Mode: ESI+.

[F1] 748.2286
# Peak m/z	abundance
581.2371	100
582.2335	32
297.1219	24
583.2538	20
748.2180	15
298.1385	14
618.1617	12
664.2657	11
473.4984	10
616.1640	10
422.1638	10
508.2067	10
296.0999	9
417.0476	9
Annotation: Formula candidates: C38H38NO15+ (score 0.15, explains 83%). tR 8.4 min.

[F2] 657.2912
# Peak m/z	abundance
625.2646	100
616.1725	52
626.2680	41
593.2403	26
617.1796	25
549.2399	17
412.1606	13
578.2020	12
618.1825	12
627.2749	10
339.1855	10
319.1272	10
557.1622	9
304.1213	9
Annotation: Neutral losses: CH2O to 627.2749, CH4O to 625.2646. tR 8.8 min.

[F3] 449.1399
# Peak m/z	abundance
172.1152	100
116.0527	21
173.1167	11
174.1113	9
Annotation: Formula candidates: C21H25N2O7S+ (score 0.13, explains 61%). tR 11.2 min.

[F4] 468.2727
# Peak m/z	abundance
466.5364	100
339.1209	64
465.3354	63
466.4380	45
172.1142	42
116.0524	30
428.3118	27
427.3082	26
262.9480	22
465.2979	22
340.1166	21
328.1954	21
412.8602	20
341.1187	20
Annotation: Not annotated. tR 13.1 min.

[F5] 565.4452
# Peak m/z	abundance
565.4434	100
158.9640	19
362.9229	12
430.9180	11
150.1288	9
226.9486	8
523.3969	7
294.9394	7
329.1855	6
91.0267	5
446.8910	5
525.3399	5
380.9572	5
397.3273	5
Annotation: Neutral losses: C3H6 to 523.3969. By mass alone: 150.1288 C10H16N+. tR 13.5 min.

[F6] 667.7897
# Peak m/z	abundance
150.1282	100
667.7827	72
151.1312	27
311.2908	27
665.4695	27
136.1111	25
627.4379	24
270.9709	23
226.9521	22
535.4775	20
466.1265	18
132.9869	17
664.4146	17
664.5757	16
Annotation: By mass alone: 150.1282 C10H16N+. tR 14.3 min.

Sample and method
Sample origin: Streptococcus sobrinus
Acquired on: maXis
Material: biofilm extract
Title: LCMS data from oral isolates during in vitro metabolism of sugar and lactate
